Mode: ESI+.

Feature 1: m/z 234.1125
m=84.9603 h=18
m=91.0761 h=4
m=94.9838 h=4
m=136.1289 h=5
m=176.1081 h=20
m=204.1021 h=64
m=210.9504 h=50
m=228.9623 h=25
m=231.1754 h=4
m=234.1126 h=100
Neutral losses: CH2O to 204.1021. Best ion formula, uncertain: C13H16NO3+. A better scan would help confirm this. It comes off at 1.4 min.

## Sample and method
Acquired on: Q Exactive
Preparation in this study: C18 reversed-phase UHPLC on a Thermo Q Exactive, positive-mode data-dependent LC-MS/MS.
Material: standard mix
Run type: standard
Method: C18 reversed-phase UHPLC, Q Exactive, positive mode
Data set: EMP 500 Metabolomics
Accession: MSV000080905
